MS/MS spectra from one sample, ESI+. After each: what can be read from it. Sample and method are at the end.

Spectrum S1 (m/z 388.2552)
89.0589 318 C4H9O2+
115.0522 131
133.0864 892 C6H13O3+
161.1164 150 C8H17O3+
177.1116 438 C8H17O4+
221.1355 200
283.1752 148 C12H27O7+
371.2284 999 C16H35O9+ (loss of NH3)
372.2280 252
386.2788 156
[M+NH4]+ of C16H34O9, probably Octaethylene glycol, OCCOCCOCCOCCOCCOCCOCCOCCO. A better scan would help confirm this. (p = 0.73). Elutes at 148 s.
Structure candidates for C16H34O9 [M+NH4]+, most likely first: Octaethylene glycol, OCCOCCOCCOCCOCCOCCOCCOCCO, p=0.73; other, p=0.27

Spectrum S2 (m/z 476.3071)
89.0593 425 C4H9O2+
133.0858 910 C6H13O3+
155.1427 116 C10H19O+
177.1106 407
202.0383 158
223.1559 146 C13H21NO2+•
327.8400 131
459.2771 999 C20H43O11+ (loss of NH3)
460.2815 166
476.3046 253 precursor
[M+NH4]+ of C20H42O11, probably decaethylene glycol, OCCOCCOCCOCCOCCOCCOCCOCCOCCOCCO. (p = 0.83). Elutes at 148 s.
Structure candidates for C20H42O11 [M+NH4]+, most likely first: decaethylene glycol, OCCOCCOCCOCCOCCOCCOCCOCCOCCOCCO, p=0.83; other, p=0.17

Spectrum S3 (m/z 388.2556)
89.0593 764 C4H9O2+
131.0685 73
133.0867 999 C6H13O3+
149.0241 133 C8H5O3+
177.1124 367 C8H17O4+
221.1378 66
283.1788 96
327.2048 133
371.2282 960 C16H35O9+ (loss of NH3)
372.2292 320
[M+NH4]+ of C16H34O9, probably Octaethylene glycol, OCCOCCOCCOCCOCCOCCOCCOCCO. Class: Organooxygen compounds. (p = 0.87). Elutes at 149 s.
Structure candidates for C16H34O9 [M+NH4]+, most likely first: Octaethylene glycol, OCCOCCOCCOCCOCCOCCOCCOCCO, p=0.87; other, p=0.13

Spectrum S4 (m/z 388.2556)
89.0596 610 C4H9O2+
133.0862 719 C6H13O3+
134.0917 43
177.1120 422 C8H17O4+
221.1364 100
283.1783 60
327.2026 71 C14H31O8+ (loss of C2H7NO)
371.2286 999 C16H35O9+ (loss of NH3)
372.2308 120
373.2292 46
[M+NH4]+ of C16H34O9, probably Octaethylene glycol, OCCOCCOCCOCCOCCOCCOCCOCCO. Class: Organooxygen compounds. (p = 0.90). Elutes at 150 s.
Structure candidates for C16H34O9 [M+NH4]+, most likely first: Octaethylene glycol, OCCOCCOCCOCCOCCOCCOCCOCCO, p=0.90; other, p=0.10

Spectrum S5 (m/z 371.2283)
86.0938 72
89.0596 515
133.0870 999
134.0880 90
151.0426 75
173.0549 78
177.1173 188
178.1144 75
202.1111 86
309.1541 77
Tentative composition C16H35O9+. A better scan would help confirm this. Elutes at 150 s.

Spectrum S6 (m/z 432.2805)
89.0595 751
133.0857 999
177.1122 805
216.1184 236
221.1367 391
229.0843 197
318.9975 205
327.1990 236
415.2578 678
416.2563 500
Tentative composition C18H42NO10+. Elutes at 150 s.

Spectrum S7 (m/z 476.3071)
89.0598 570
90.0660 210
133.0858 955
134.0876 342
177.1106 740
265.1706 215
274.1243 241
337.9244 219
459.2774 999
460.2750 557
Tentative composition C20H46NO11+. Elutes at 150 s.

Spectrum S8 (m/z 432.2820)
86.0949 52
89.0586 579 C4H9O2+
133.0856 999 C6H13O3+
177.1107 420
216.1271 73
221.1374 125 C10H21O5+
222.1415 71
372.2270 71
415.2553 757 C18H39O10+ (loss of NH3)
416.2609 143
[M+NH4]+ of C18H38O10, probably Nonaethylene glycol, OCCOCCOCCOCCOCCOCCOCCOCCOCCO. Class: Organooxygen compounds. (p = 0.83). Elutes at 152 s.
Structure candidates for C18H38O10 [M+NH4]+, most likely first: Nonaethylene glycol, OCCOCCOCCOCCOCCOCCOCCOCCOCCO, p=0.83; other, p=0.17

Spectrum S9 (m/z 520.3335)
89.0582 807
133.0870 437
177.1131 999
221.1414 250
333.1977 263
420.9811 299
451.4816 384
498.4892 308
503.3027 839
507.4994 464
Tentative composition C22H50NO12+. Much of the strong signal is not assigned to this ion. Elutes at 152 s.

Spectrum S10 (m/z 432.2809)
89.0591 626 C4H9O2+
131.0706 67 C6H11O3+
133.0856 999 C6H13O3+
134.0901 72
177.1131 432 C8H17O4+
178.1140 82
221.1380 132 C10H21O5+
371.2283 68 C16H35O9+ (loss of C2H7NO)
415.2543 921 C18H39O10+ (loss of NH3)
416.2567 203
[M+NH4]+ of C18H38O10, probably Nonaethylene glycol, OCCOCCOCCOCCOCCOCCOCCOCCOCCO. Class: Organooxygen compounds. (p = 0.85). Elutes at 152 s.
Structure candidates for C18H38O10 [M+NH4]+, most likely first: Nonaethylene glycol, OCCOCCOCCOCCOCCOCCOCCOCCOCCO, p=0.85; other, p=0.15

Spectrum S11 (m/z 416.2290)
89.0587 159 C4H9O2+
123.1166 93 C9H15+
133.0867 195 C6H13O3+
145.0499 111 C6H9O4+
159.0648 73 C7H11O4+
177.1144 67 C11H15NO+•
202.1087 403
203.1105 51
216.1241 310 C10H18NO4+
416.2286 999 precursor
Likely formula C20H33NO8 ([M+H]+, ion C20H34NO8+). (p = 0.94). Elutes at 153 s.

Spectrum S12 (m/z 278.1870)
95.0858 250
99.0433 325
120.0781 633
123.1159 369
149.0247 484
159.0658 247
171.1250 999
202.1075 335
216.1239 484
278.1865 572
Low-mass fragments fit 95.0858 C7H11+. Elutes at 153 s.

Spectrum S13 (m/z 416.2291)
89.0583 190
99.0438 215 C5H7O2+
123.1160 227 C9H15+
133.0860 245 C6H13O3+
145.0495 160 C6H9O4+
159.0677 196 C10H9NO+•
177.1119 135 C8H17O4+
202.1071 789 C9H16NO4+
216.1237 377 C10H18NO4+
416.2253 999 precursor
Likely formula C20H33NO8 ([M+H]+, ion C20H34NO8+). A better scan would help confirm this. (p = 0.89). Elutes at 154 s.

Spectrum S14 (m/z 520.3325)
89.0606 706 C4H9O2+
133.0869 999 C6H13O3+
177.1111 563 C8H17O4+
283.1758 184 C12H27O7+
451.4893 212
452.0023 184
503.3078 923 C22H47O12+ (loss of NH3)
504.3209 250
507.4937 205
520.3353 305 precursor
[M+NH4]+ of C22H46O12, probably undecaethylene glycol, OCCOCCOCCOCCOCCOCCOCCOCCOCCOCCOCCO. Class: Organooxygen compounds. (p = 0.83). Elutes at 155 s.
Structure candidates for C22H46O12 [M+NH4]+, most likely first: undecaethylene glycol, OCCOCCOCCOCCOCCOCCOCCOCCOCCOCCOCCO, p=0.83; other, p=0.17

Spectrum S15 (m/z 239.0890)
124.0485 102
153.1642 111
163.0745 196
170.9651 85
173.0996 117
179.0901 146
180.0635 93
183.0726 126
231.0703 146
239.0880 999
Tentative composition C10H16NaO5+. This ion alone may not settle the call. Elutes at 155 s.

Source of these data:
Acquired on: maXis
Study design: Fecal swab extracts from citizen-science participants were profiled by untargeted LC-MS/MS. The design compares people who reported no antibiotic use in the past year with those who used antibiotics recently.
Run type: blank
Method: RP C18 LC-MS/MS positive, maXis qTOF
Dataset: AMG 500 antibiotics 09222016
